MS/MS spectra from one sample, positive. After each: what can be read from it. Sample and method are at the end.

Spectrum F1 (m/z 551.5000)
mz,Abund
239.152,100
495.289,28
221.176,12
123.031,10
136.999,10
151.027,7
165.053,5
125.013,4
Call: Best ion formula, uncertain: C35H67O4+. A better scan would help confirm this. tR 3664 s.

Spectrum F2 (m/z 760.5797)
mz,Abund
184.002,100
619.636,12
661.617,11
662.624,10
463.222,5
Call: Best ion formula, uncertain: C42H83NO8P+. A better scan would help confirm this. tR 3668 s.

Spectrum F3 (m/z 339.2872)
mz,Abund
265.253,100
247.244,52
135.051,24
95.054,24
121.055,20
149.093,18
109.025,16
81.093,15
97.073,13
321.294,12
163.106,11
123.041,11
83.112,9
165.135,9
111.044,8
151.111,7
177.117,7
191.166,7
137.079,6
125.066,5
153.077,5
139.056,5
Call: Likely formula C21H38O3 ([M+H]+, ion C21H39O3+). tR 3685 s.

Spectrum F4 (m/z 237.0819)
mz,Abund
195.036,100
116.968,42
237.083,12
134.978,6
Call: Likely calcium adduct ion: CaC8H21O3S+. Estimated probability 0.93. tR 3658 s.

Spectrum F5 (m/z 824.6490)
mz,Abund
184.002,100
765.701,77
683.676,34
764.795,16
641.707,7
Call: Best ion formula, uncertain: C48H91NO7P+. A better scan would help confirm this. tR 3665 s.

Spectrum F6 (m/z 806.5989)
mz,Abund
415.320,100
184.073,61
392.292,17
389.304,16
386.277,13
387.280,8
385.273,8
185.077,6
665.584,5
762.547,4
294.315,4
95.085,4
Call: Best ion formula, uncertain: C47H85NO7P+. Estimated probability 0.69. tR 3644 s.
Assigned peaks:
- 415.320 C27H43O3+
- 392.292 C20H43NO4P+
- 389.304 C25H41O3+
- 385.273 C25H37O3+
- 294.315 C20H40N+
- 184.073 C5H15NO4P+
- 95.085 C7H11+

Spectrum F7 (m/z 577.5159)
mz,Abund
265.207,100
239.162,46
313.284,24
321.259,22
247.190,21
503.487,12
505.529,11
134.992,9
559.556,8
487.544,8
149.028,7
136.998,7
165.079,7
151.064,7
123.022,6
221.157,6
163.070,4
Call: Best ion formula, uncertain: C37H69O4+. A better scan would help confirm this. tR 3677 s.

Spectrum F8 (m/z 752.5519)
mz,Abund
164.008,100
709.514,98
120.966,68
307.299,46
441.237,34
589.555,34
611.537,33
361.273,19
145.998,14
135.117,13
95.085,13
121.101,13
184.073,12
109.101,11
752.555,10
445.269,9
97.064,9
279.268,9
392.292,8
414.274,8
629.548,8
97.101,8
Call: Best ion formula, uncertain: C41H80NNaO7P+. Another ion of the same compound would help confirm this. Estimated probability 0.50. tR 3661 s.
Assigned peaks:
- 752.555 C41H80NNaO7P+ precursor
- 709.514 C39H75NaO7P+ loss of C2H5N
- 629.548 C39H74NaO4+
- 611.537 C39H72NaO3+
- 445.269 C21H43NaO6P+
- 441.237 C21H39NaO6P+
- 414.274 C20H42NNaO4P+
- 361.273 C23H37O3+
- 307.299 C21H39O+
- 279.268 C19H35O+
- 164.008 C2H8NNaO4P+
- 145.998 C2H6NNaO3P+
- 135.117 C10H15+
- 121.101 C9H13+
- 109.101 C8H13+
- 97.101 C7H13+
- 97.064 C6H9O+
- 95.085 C7H11+

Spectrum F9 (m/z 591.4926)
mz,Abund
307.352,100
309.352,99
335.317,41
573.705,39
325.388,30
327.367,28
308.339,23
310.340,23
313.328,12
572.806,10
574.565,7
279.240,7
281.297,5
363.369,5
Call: The ion is C35H68NaO5+. A better scan would help confirm this. tR 3670 s.

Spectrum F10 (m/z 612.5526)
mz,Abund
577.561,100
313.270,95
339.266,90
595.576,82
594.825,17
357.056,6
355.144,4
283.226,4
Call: The ion is C37H74NO5+. A better scan would help confirm this. Some main peaks are unassigned, so the spectrum may be mixed. tR 3675 s.

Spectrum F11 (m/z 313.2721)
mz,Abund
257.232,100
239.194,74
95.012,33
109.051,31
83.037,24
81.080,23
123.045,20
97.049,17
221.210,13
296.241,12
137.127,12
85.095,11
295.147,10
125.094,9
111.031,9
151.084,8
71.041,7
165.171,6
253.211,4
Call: The ion is C19H37O3+. A better scan would help confirm this. Some main peaks are unassigned, so the spectrum may be mixed. tR 3670 s.

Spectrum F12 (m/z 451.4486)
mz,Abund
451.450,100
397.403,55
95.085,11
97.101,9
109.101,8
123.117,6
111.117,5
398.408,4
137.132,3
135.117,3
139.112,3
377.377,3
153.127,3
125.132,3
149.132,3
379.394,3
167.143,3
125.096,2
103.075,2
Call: Tentative formulas, best first: C30H59O2+, score 0.87. Assuming C30H59O2+: fragment formulas: 397.403 C26H53O2+, 379.394 C26H51O+, 377.377 C26H49O+, 167.143 C11H19O+, 153.127 C10H17O+, 149.132 C11H17+, 139.112 C9H15O+, 137.132 C10H17+, 135.117 C10H15+, 125.132 C9H17+, 125.096 C8H13O+, 123.117 C9H15+, 111.117 C8H15+, 109.101 C8H13+, 103.075 C5H11O2+, 97.101 C7H13+, 95.085 C7H11+. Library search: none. tR 3679 s.

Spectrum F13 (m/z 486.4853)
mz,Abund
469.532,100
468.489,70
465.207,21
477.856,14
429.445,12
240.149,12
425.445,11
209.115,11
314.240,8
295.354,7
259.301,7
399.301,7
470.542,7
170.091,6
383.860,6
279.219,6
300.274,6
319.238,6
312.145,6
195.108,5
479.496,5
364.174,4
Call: Best ion formula, uncertain: C30H64NO3+. A better scan would help confirm this. tR 3682 s.

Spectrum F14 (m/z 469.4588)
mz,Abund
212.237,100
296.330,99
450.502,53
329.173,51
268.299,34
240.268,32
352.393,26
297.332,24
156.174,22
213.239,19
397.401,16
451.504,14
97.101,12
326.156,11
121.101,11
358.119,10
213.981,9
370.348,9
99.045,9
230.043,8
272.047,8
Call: Best ion formula, uncertain: C30H61O3+. A better scan would help confirm this. tR 3680 s.

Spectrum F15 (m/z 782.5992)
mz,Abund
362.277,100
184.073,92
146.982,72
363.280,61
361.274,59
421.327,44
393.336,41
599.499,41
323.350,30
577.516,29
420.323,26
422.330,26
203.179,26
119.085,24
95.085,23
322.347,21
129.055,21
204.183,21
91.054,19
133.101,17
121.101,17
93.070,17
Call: The ion is C45H85NO7P+. Class: Glycerophospholipids. Estimated probability 0.90. tR 3665 s.
Assigned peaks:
- 577.516 C37H69O4+
- 420.323 C22H47NO4P+
- 393.336 C25H45O3+
- 361.274 C23H37O3+
- 322.347 C22H44N+
- 203.179 C15H23+
- 184.073 C5H15NO4P+
- 133.101 C10H13+
- 129.055 C6H9O3+
- 121.101 C9H13+
- 119.085 C9H11+
- 95.085 C7H11+
- 93.070 C7H9+
- 91.054 C7H7+

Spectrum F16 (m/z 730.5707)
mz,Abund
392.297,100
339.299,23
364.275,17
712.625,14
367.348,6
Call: The ion is C41H81NO7P+. A better scan would help confirm this. tR 3673 s.

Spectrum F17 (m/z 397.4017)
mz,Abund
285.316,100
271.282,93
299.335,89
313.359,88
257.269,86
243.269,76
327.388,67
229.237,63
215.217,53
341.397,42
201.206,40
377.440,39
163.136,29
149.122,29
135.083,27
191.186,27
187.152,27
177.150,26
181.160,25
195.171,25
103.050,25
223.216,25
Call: Best ion formula, uncertain: C26H53O2+. Some main peaks are unassigned, so the spectrum may be mixed. tR 3680 s.

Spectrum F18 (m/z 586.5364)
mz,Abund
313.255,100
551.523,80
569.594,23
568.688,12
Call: Best ion formula, uncertain: C35H72NO5+. A better scan would help confirm this. tR 3663 s.

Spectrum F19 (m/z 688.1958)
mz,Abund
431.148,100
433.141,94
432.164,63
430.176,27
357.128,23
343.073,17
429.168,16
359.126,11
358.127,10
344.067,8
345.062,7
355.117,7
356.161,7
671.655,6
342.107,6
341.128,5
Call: Tentative formulas, best first: C29H39NO16P+, score 0.16. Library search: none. tR 3684 s.

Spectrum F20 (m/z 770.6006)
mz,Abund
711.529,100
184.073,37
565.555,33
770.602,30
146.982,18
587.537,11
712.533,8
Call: Best ion formula, uncertain: C42H86NNaO7P+. Class: Glycerophospholipids. Estimated probability 0.81. tR 3654 s.
Assigned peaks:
- 770.602 C42H86NNaO7P+ precursor
- 711.529 C39H77NaO7P+ loss of C3H9N
- 565.555 C37H73O3+
- 146.982 C2H5NaO4P+

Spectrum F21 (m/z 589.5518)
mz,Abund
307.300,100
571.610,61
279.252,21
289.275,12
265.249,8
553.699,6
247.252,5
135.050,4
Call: Likely formula C39H72O3 ([M+H]+, ion C39H73O3+). A better scan would help confirm this. Estimated probability 0.83. tR 3633 s.
Assigned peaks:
- 307.300 C21H39O+

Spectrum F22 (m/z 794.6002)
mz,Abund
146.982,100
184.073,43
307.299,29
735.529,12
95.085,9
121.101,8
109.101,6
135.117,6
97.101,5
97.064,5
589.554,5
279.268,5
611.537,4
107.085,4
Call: Tentatively the lipid PC O-36:2 (C44H86NO7P, [M+Na]+). Estimated probability 0.65. tR 3637 s.
Assigned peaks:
- 735.529 C41H77NaO7P+ loss of C3H9N
- 307.299 C21H39O+
- 279.268 C19H35O+
- 146.982 C2H5NaO4P+
- 135.117 C10H15+
- 121.101 C9H13+
- 109.101 C8H13+
- 107.085 C8H11+
- 97.101 C7H13+
- 97.064 C6H9O+
- 95.085 C7H11+

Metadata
Sample origin: Homo sapiens
Mass spectrometer: LTQ Orbitrap Velos
Method: lipidomics, positive mode
Time: 3 hours
Treatment: mock infection
Material: Calu-3 2B4 cells
Data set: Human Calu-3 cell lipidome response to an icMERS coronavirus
